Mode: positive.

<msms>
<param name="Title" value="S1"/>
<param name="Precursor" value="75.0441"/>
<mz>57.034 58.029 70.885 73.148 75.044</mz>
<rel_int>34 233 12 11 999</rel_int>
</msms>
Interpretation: Ion C3H7O2+, likely [M+H]+ of C3H6O2; structure open. Retention 11.4 min.

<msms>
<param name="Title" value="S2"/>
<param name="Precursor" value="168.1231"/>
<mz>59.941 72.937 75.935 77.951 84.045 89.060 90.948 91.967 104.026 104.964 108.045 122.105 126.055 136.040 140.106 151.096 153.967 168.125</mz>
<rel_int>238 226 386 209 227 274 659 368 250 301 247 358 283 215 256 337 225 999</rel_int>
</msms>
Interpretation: Tentative composition C6H18NO4+. This ion alone may not settle the call. Retention 11.3 min.

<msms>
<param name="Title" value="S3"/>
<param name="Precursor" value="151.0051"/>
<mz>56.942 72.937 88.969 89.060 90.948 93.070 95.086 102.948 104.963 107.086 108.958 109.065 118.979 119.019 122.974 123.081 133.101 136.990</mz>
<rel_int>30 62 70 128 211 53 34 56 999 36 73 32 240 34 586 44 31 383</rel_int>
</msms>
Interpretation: Likely inorganic or metal-containing ion. Retention 11.4 min.

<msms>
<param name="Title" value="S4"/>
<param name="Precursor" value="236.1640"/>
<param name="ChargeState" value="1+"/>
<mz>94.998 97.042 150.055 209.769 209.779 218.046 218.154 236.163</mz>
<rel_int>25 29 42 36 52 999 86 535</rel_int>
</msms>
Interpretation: Tentative composition C14H22NO2+. This scan alone may not settle the call. Some main peaks are unassigned, so the spectrum may be mixed. Retention 11.2 min.

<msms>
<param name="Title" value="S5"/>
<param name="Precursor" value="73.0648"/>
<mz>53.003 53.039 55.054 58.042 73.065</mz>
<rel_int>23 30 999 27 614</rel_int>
<ion>"" "" "C4H7+" "" "C4H9O+ precursor"</ion>
</msms>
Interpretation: Ion C4H9O+, likely [M+H]+ of C4H8O; structure open. Class: Organooxygen compounds. Retention 11.3 min.
Structure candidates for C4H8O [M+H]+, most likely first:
Butanone, CCC(C)=O, p=0.47
2-methylpropanal, CC(C)C=O, p=0.11
something else, p=0.42

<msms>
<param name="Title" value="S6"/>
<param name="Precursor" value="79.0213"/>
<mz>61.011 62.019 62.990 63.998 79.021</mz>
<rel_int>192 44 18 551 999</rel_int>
<ion>"C2H5S+" "" "" "" "C2H7OS+ precursor"</ion>
</msms>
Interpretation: [M+H]+ of C2H6OS: Dimethyl sulfoxide, C[S+](C)[O-]. Retention 11.4 min.
Structure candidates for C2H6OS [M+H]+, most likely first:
Dimethyl sulfoxide, C[S+](C)[O-], p=0.90
something else, p=0.10

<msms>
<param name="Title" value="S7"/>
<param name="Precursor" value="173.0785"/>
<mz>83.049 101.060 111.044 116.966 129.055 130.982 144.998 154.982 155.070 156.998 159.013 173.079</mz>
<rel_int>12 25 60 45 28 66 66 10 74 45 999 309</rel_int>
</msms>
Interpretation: Tentative composition C6H14NaO4+. This ion alone may not settle the call. Some main peaks are unassigned, so the spectrum may be mixed. Retention 11.3 min.

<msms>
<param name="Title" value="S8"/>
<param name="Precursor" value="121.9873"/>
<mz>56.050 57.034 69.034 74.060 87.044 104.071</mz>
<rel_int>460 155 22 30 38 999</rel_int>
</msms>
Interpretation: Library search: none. No confident formula. Retention 11.3 min.

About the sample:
Acquired on: Q Exactive HF
Material: river surface water
Setting: river, Luxembourg monitoring
Extract: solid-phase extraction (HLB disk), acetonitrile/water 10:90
Method: LC-HRMS Q Exactive HF, positive mode
Data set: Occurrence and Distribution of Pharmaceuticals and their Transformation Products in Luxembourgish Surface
